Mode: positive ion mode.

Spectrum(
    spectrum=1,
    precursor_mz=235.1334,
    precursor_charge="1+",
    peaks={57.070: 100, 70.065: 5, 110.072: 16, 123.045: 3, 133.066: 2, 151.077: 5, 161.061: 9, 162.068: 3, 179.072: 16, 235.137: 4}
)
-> Small ions: 57.070 C4H9+. Candidate ion formulas, none certain: C14H19O3+ (40% of fragment height). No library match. RT 9.1 min.

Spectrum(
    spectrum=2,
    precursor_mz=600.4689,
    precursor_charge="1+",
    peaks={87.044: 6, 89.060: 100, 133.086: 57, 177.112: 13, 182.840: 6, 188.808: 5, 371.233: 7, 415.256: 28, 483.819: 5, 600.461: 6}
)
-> [M+NH4]+ of C30H62O10; probably Polidocanol, CCCCCCCCCCCCOCCOCCOCCOCCOCCOCCOCCOCCOCCO or a near isomer. Class: Organooxygen compounds. (p = 0.85). RT 9.1 min.
Candidates for C30H62O10 [M+NH4]+, with the chance of each: Polidocanol, CCCCCCCCCCCCOCCOCCOCCOCCOCCOCCOCCOCCOCCO: 85% | something else: 15%
Annotated peaks: 87.044 C4H7O2+ | 89.060 C4H9O2+ | 133.086 C6H13O3+ | 177.112 C8H17O4+ | 600.461 precursor

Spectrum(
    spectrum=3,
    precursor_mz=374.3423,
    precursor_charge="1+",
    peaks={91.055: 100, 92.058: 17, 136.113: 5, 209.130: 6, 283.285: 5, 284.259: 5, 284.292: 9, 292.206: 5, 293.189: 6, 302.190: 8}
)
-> The ion is C25H44NO+. This scan alone may not settle the call. (p = 0.97). RT 9.1 min.
Annotated peaks: 91.055 C7H7+

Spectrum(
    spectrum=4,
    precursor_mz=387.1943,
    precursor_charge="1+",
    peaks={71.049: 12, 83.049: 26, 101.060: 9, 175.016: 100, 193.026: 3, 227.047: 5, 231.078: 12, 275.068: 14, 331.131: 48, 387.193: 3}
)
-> Neutral losses: C4H8 to 331.131. Small ions: 101.060 C5H9O2+, 83.049 C5H7O+, 71.049 C4H7O+. Candidate ion formulas, none certain: C19H32O6P+ (98% of fragment height). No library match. RT 9.2 min.

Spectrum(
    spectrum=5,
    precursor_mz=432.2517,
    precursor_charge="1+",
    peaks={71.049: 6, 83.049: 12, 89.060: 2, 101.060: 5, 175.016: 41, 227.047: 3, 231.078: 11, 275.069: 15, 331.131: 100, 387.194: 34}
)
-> Neutral losses: C2H7N to 387.194. Candidate ion formulas, none certain: C21H39NO6P+ (95% of fragment height). Assuming C21H39NO6P+: fragment formulas: 387.194 C19H32O6P+, 331.131 C15H24O6P+, 275.069 C11H16O6P+, 231.078 C10H16O4P+, 175.016 C6H8O4P+, 101.060 C5H9O2+, 83.049 C5H7O+, 71.049 C4H7O+. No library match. RT 9.2 min.

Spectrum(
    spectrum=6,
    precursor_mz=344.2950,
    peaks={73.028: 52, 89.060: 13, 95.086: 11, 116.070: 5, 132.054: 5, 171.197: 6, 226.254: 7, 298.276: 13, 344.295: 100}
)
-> Ion formula probably C23H38NO+. This ion alone may not settle the call. RT 9.2 min.

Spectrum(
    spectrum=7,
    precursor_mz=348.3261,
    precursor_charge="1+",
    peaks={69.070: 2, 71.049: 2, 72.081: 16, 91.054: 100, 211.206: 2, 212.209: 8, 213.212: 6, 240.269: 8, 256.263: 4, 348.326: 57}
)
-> Likely formula C23H42NO ([M]+, ion C23H42NO+). (p = 0.87). RT 9.2 min.
Annotated peaks: 72.081 C4H10N+ | 91.054 C7H7+ | 240.269 C16H34N+ | 348.326 precursor

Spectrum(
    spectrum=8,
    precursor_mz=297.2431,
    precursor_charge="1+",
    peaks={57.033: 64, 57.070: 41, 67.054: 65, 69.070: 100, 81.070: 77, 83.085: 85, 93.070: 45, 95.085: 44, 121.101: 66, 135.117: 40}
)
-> A weak lead: MG 15:1, C18H34O4, [M+H-H2O]+. (p = 0.55). RT 9.2 min.
Annotated peaks: 57.033 C3H5O+ | 57.070 C4H9+ | 67.054 C5H7+ | 69.070 C5H9+ | 81.070 C6H9+ | 83.085 C6H11+ | 93.070 C7H9+ | 95.085 C7H11+ | 121.101 C9H13+ | 135.117 C10H15+

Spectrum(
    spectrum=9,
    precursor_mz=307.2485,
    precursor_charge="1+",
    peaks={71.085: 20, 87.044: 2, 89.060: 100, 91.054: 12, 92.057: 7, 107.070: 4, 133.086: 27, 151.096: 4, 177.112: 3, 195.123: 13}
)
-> Tentatively CCCCCCCCOCCOCCOCCOCCO (C16H34O5, [M+H]+). Class: Organooxygen compounds. (p = 0.69). RT 9.3 min.
Candidates for C16H34O5 [M+H]+, with the chance of each: CCCCCCCCOCCOCCOCCOCCO: 69% | something else: 31%
Annotated peaks: 71.085 C5H11+ | 89.060 C4H9O2+ | 91.054 C7H7+ | 133.086 C6H13O3+ | 195.123 C8H19O5+

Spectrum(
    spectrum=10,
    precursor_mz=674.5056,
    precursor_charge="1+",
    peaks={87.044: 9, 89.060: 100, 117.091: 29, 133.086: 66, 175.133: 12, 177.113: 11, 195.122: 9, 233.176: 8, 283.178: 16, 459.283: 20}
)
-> Ion formula probably C33H72NO12+. (p = 0.62). RT 9.3 min.
Candidates for C33H68O12 [M+NH4]+, with the chance of each: CCCCCCCCCCCOCCOCCOCCOCCOCCOCCOCCOCCOCCOCCOCCO: 22% | something else: 78%
Annotated peaks: 87.044 C4H7O2+ | 89.060 C4H9O2+ | 117.091 C6H13O2+ | 133.086 C6H13O3+ | 175.133 C9H19O3+ | 177.113 C8H17O4+ | 195.122 C8H19O5+ | 283.178 C15H25NO4+•

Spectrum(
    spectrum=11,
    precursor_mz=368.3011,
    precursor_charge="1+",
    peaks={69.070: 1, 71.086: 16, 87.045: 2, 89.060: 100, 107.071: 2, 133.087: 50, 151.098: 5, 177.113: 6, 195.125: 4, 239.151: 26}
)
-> [M+NH4]+ of C18H38O6, probably 3,6,9,12,15-Pentaoxatricosan-1-ol, CCCCCCCCOCCOCCOCCOCCOCCO. Class: Organooxygen compounds. (p = 0.71). RT 9.3 min.
Candidates for C18H38O6 [M+NH4]+, with the chance of each: 3,6,9,12,15-Pentaoxatricosan-1-ol, CCCCCCCCOCCOCCOCCOCCOCCO: 71% | something else: 29%
Annotated peaks: 71.086 C5H11+ | 89.060 C4H9O2+

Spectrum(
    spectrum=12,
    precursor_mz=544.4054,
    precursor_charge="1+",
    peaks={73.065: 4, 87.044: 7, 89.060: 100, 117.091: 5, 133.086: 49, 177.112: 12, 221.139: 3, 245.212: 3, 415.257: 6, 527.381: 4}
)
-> Tentatively CCCCCCCCOCCOCCOCCOCCOCCOCCOCCOCCOCCO (C26H54O10, [M+NH4]+). Class: Organooxygen compounds. (p = 0.66). RT 9.4 min.
Candidates for C26H54O10 [M+NH4]+, with the chance of each: CCCCCCCCOCCOCCOCCOCCOCCOCCOCCOCCOCCO: 66% | CCCCC(CC)COCCOCCOCCOCCOCCOCCOCCOCCOCCO: 4% | something else: 30%
Annotated peaks: 87.044 C4H7O2+ | 89.060 C4H9O2+ | 117.091 C6H13O2+ | 133.086 C6H13O3+ | 177.112 C8H17O4+

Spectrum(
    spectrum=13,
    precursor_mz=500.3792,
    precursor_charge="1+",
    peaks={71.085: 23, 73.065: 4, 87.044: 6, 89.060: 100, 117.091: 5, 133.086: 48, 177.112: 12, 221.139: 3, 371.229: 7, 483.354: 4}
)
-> Tentatively CCCCCCCCOCCOCCOCCOCCOCCOCCOCCOCCO (C24H50O9, [M+NH4]+). Class: Organooxygen compounds. (p = 0.65). RT 9.4 min.
Candidates for C24H50O9 [M+NH4]+, with the chance of each: CCCCCCCCOCCOCCOCCOCCOCCOCCOCCOCCO: 65% | something else: 35%
Annotated peaks: 71.085 C5H11+ | 87.044 C4H7O2+ | 89.060 C4H9O2+ | 117.091 C6H13O2+ | 133.086 C6H13O3+ | 177.112 C8H17O4+

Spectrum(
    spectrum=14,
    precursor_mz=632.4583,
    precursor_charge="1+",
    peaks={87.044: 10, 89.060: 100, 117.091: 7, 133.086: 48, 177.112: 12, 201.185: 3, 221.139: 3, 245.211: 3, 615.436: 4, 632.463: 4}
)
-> Tentatively CCCCCCCCOCCOCCOCCOCCOCCOCCOCCOCCOCCOCCOCCO (C30H62O12, [M+NH4]+). Class: Organooxygen compounds. (p = 0.61). RT 9.4 min.
Candidates for C30H62O12 [M+NH4]+, with the chance of each: CCCCCCCCOCCOCCOCCOCCOCCOCCOCCOCCOCCOCCOCCO: 61% | something else: 39%
Annotated peaks: 87.044 C4H7O2+ | 89.060 C4H9O2+ | 117.091 C6H13O2+ | 133.086 C6H13O3+ | 177.112 C8H17O4+ | 632.463 precursor

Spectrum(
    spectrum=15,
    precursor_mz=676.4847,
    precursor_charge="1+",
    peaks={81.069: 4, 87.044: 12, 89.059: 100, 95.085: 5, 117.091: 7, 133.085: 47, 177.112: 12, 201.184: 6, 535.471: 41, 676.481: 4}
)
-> Tentatively CCCCCCCCOCCOCCOCCOCCOCCOCCOCCOCCOCCOCCOCCOCCO (C32H66O13, [M+NH4]+). Class: Organooxygen compounds. (p = 0.52). RT 9.4 min.
Candidates for C32H66O13 [M+NH4]+, with the chance of each: CCCCCCCCOCCOCCOCCOCCOCCOCCOCCOCCOCCOCCOCCOCCO: 52% | something else: 48%
Annotated peaks: 81.069 C6H9+ | 87.044 C4H7O2+ | 89.059 C4H9O2+ | 95.085 C7H11+ | 117.091 C6H13O2+ | 133.085 C6H13O3+ | 177.112 C8H17O4+ | 201.184 C12H25O2+ | 676.481 precursor

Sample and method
Sample origin: Escherichia coli
Mass spectrometer: Orbitrap ID-X
Preparation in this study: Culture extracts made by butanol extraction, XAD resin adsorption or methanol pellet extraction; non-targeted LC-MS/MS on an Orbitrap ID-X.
Sample metadata: extract: methanol pellet extraction; method: Orbitrap ID-X LC-MS/MS; medium: M20
Project: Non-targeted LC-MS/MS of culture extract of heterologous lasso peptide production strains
